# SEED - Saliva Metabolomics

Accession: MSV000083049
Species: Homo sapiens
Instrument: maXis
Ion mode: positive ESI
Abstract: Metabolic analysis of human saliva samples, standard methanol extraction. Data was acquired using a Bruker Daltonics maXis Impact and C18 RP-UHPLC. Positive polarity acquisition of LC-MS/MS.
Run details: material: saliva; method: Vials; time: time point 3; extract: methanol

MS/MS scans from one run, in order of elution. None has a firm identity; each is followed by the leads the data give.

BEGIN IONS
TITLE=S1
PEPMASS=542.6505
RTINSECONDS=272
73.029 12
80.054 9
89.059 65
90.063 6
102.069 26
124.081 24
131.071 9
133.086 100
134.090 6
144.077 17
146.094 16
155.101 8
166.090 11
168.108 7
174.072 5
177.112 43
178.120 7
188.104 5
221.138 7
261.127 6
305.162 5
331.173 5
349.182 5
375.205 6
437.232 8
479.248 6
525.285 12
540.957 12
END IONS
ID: Low-mass fragments fit 89.059 C4H9O2+, 73.029 C3H5O2+. Possible markers: 89.059 (polyethylene glycol unit). No confident formula. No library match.

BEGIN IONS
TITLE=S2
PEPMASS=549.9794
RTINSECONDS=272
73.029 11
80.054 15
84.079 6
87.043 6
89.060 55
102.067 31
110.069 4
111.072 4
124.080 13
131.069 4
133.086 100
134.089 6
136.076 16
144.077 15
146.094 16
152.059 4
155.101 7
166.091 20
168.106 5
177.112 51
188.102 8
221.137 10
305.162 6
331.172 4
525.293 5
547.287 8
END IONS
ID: Low-mass fragments fit 89.060 C4H9O2+, 73.029 C3H5O2+. Possible markers: 89.060 (polyethylene glycol unit). No confident formula. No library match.

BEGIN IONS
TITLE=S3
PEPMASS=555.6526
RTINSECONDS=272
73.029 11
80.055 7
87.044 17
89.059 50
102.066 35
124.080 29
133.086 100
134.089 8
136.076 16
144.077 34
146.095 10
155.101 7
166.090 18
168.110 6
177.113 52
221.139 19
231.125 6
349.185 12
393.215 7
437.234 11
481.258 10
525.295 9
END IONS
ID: Low-mass fragments fit 89.059 C4H9O2+, 87.044 C4H7O2+, 73.029 C3H5O2+. Possible markers: 89.059 (polyethylene glycol unit). No confident formula. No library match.

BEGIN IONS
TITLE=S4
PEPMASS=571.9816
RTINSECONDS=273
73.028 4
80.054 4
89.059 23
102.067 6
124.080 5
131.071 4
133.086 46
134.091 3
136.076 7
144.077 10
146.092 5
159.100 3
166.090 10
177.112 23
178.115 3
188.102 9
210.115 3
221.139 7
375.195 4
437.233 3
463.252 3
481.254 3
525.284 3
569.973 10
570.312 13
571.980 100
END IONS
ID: Low-mass fragments fit 146.092 C5H12N3O2+, 89.059 C4H9O2+, 73.028 C3H5O2+. Possible markers: 89.059 (polyethylene glycol unit). No confident formula. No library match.

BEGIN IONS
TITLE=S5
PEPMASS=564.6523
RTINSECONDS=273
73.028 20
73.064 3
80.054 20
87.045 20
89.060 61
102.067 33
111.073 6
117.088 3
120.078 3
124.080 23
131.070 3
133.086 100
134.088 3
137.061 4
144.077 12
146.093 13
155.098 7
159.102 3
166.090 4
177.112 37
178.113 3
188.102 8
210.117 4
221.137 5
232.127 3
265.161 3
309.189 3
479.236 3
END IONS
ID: Low-mass fragments fit 89.060 C4H9O2+, 87.045 C4H7O2+, 73.028 C3H5O2+. Possible markers: 89.060 (polyethylene glycol unit). No confident formula. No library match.

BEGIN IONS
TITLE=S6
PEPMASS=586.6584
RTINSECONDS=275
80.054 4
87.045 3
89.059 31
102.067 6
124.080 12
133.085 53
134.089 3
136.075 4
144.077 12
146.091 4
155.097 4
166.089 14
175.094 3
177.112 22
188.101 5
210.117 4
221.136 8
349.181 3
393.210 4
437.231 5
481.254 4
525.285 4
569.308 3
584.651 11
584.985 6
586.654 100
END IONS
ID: Low-mass fragments fit 89.059 C4H9O2+, 87.045 C4H7O2+. Possible markers: 89.059 (polyethylene glycol unit). No confident formula. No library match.

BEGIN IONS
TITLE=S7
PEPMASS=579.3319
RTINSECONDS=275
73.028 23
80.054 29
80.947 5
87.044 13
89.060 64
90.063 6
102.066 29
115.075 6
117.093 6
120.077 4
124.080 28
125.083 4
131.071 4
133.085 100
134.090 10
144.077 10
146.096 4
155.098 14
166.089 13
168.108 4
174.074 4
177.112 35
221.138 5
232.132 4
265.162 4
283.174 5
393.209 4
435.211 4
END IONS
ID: Low-mass fragments fit 89.060 C4H9O2+, 87.044 C4H7O2+, 73.028 C3H5O2+. Possible markers: 89.060 (polyethylene glycol unit). No confident formula. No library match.

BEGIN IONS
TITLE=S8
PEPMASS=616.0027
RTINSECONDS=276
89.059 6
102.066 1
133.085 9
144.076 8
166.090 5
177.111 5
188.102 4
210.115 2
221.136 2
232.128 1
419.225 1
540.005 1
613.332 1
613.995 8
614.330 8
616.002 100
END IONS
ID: Low-mass fragments fit 102.066 C3H8N3O+, 89.059 C4H9O2+. Possible markers: 89.059 (polyethylene glycol unit). No confident formula. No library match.

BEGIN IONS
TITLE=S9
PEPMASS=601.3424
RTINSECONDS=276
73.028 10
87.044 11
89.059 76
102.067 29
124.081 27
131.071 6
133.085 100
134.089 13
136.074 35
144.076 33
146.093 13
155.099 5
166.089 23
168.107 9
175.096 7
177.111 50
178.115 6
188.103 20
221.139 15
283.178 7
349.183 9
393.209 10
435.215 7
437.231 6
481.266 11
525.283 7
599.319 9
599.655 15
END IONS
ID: Low-mass fragments fit 131.071 C6H11O3+, 89.059 C4H9O2+, 87.044 C4H7O2+, 73.028 C3H5O2+. Possible markers: 89.059 (polyethylene glycol unit). No confident formula. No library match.

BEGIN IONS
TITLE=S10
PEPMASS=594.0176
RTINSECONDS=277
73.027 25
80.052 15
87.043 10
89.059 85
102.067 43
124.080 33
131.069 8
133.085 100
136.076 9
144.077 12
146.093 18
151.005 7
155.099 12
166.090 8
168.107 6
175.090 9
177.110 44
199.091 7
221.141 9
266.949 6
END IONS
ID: Low-mass fragments fit 89.059 C4H9O2+, 87.043 C4H7O2+. Possible markers: 89.059 (polyethylene glycol unit). No confident formula. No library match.

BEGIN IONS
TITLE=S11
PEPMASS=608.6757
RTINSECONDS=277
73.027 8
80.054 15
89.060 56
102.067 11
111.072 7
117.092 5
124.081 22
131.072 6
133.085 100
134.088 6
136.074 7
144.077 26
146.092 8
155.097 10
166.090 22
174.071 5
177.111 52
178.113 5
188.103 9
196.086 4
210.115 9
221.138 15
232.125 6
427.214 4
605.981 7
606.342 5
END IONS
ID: Low-mass fragments fit 146.092 C5H12N3O2+, 131.072 C6H11O3+, 117.092 C6H13O2+, 89.060 C4H9O2+. Possible markers: 89.060 (polyethylene glycol unit). No confident formula. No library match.

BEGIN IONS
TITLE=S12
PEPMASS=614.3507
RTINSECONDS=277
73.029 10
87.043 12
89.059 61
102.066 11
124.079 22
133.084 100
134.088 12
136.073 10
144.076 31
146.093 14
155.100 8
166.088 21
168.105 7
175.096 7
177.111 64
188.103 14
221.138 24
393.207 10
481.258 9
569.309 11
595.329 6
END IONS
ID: Low-mass fragments fit 146.093 C5H12N3O2+, 102.066 C3H8N3O+, 73.029 C3H5O2+. No confident formula. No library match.

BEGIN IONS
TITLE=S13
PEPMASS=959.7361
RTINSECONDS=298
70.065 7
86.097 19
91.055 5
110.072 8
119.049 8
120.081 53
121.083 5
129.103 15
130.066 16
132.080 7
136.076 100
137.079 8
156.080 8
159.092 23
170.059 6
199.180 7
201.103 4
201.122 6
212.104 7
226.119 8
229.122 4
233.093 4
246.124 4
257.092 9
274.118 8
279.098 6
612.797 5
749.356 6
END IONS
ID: Low-mass fragments fit 159.092 C10H11N2+, 130.066 C9H8N+, 120.081 C8H10N+, 86.097 C5H12N+, 70.065 C4H8N+. Possible markers: 159.092 (tryptophan immonium), 130.066 (indole methylene), 120.081 (phenylalanine immonium). No confident formula. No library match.

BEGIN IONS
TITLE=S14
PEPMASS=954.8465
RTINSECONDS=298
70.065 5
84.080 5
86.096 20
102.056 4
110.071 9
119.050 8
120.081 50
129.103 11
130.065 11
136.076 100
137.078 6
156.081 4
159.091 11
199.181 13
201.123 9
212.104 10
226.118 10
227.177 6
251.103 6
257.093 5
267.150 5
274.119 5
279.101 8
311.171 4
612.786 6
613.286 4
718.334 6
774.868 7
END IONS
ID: Low-mass fragments fit 130.065 C9H8N+, 129.103 C6H13N2O+, 120.081 C8H10N+, 110.071 C5H8N3+, 86.096 C5H12N+, 84.080 C5H10N+, 70.065 C4H8N+. Possible markers: 120.081 (phenylalanine immonium), 86.096 (leucine or isoleucine immonium). No confident formula. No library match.

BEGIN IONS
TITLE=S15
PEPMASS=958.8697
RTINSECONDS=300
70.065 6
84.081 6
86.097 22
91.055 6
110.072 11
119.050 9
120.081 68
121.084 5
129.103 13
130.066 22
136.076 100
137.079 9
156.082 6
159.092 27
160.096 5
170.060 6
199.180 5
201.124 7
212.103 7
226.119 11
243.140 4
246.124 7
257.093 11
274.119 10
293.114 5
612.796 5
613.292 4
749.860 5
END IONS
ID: Low-mass fragments fit 159.092 C10H11N2+, 156.082 C11H10N+, 130.066 C9H8N+, 120.081 C8H10N+, 91.055 C7H7+, 86.097 C5H12N+, 84.081 C5H10N+, 70.065 C4H8N+. Possible markers: 159.092 (tryptophan immonium), 130.066 (indole methylene), 120.081 (phenylalanine immonium). No confident formula. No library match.
